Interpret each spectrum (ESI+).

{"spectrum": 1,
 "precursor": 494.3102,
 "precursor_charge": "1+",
 "ms2": [[89.0596, 3], [121.0648, 2], [155.0700, 5, "C8H11O3+"], [165.0906, 2], [181.1216, 16, "C11H17O2+"], [217.1218, 22, "C14H17O2+"], [218.1300, 100, "C14H18O2+•"], [271.1548, 10, "C14H23O5+"], [287.2008, 3], [441.2632, 20, "C27H37O5+"]]}
Call: Likely formula C27H40O7 ([M+NH4]+, ion C27H44NO7+). Observed at 630 s.

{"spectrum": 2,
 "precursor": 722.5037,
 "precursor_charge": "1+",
 "ms2": [[85.1012, 17, "C6H13+"], [87.0440, 22, "C4H7O2+"], [89.0597, 91, "C4H9O2+"], [133.0858, 78, "C6H13O3+"], [147.0801, 16, "C10H11O+"], [177.1122, 20, "C8H17O4+"], [203.1063, 18, "C13H15O2+"], [247.2052, 24, "C17H27O+"], [259.1688, 100, "C17H23O2+"], [291.2312, 36, "C19H31O2+"]]}
Call: Tentatively CCCCCCCCCc1ccc(OCCOCCOCCOCCOCCOCCOCCOCCOCCOCCOCCO)cc1 or a related isomer (C37H68O12, [M+NH4]+). Likely class: Phenol ethers. Observed at 636 s.
Possible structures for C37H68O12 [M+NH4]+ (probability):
  CCCCCCCCCc1ccc(OCCOCCOCCOCCOCCOCCOCCOCCOCCOCCOCCO)cc1, p=34%
  CCCCCCC(C)(C)c1ccc(OCCOCCOCCOCCOCCOCCOCCOCCOCCOCCOCCO)cc1, p=9%
  CCC(C)CCC(CC)c1ccc(OCCOCCOCCOCCOCCOCCOCCOCCOCCOCCOCCO)cc1, p=4%
  not listed, p=53%

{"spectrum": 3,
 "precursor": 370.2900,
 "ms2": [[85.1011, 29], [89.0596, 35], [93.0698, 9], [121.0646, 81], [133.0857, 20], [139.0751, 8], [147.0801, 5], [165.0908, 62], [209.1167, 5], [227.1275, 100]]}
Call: No confident match or formula. Observed at 642 s.

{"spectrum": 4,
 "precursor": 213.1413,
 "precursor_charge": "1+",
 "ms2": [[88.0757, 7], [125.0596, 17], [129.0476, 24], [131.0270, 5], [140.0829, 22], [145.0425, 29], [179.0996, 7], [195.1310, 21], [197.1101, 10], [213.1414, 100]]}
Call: Neutral losses: H2O to 195.1310. Observed at 644 s.

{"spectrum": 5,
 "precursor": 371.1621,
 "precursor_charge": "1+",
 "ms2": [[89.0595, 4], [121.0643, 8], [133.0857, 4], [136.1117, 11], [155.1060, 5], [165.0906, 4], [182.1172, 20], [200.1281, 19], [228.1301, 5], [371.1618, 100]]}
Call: Not annotated. Observed at 646 s.

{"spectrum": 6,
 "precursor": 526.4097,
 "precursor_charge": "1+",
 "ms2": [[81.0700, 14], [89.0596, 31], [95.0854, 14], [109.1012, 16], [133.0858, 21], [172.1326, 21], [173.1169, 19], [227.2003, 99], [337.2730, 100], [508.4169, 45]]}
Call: Unknown. Observed at 646 s.

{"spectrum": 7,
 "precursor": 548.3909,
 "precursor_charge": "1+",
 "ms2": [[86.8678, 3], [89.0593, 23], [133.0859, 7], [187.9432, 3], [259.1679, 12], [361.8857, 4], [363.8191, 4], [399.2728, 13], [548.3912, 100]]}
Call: Unassigned. Observed at 647 s.

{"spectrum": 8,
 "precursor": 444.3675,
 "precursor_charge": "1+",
 "ms2": [[85.1013, 28, "C6H13+"], [87.0443, 4], [89.0598, 19], [109.1011, 16, "C8H13+"], [121.1008, 11, "C9H13+"], [139.1127, 4], [153.0906, 50, "C9H13O2+"], [154.1223, 24, "C9H16NO+"], [209.1534, 100, "C13H21O2+"], [363.2513, 14]]}
Call: Ion formula probably C25H50NO5+. Observed at 648 s.

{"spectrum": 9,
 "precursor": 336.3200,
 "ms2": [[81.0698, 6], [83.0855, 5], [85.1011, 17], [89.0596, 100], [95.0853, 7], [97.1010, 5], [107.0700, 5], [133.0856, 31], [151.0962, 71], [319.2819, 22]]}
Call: No annotation. Observed at 654 s.

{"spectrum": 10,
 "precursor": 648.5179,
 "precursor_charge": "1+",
 "ms2": [[81.0699, 21, "C6H9+"], [83.0855, 8, "C6H11+"], [95.0855, 13, "C7H11+"], [99.0803, 26, "C6H11O+"], [109.1008, 9, "C8H13+"], [235.1688, 14, "C15H23O2+"], [245.2260, 8, "C18H29+"], [263.2366, 11, "C18H31O+"], [379.3199, 99, "C24H43O3+"], [397.3305, 100, "C24H45O4+"]]}
Call: Likely formula C39H66O6 ([M+NH4]+, ion C39H70NO6+). Observed at 728 s.

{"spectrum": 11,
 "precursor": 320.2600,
 "ms2": [[80.9479, 3], [90.9765, 9], [158.0965, 2], [184.8888, 68], [244.1693, 1], [252.8761, 11], [256.2055, 16, "C18H26N+"], [259.1925, 1], [288.2317, 100, "C19H30NO+"], [320.2596, 4, "precursor"]]}
Call: Likely formula C20H33NO2 ([M+H]+, ion C20H34NO2+). Observed at 784 s.

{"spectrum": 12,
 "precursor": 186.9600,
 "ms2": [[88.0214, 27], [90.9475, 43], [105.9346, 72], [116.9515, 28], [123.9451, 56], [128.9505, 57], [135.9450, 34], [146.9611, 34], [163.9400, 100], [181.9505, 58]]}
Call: Likely inorganic or metal-containing ion. Observed at 823 s.
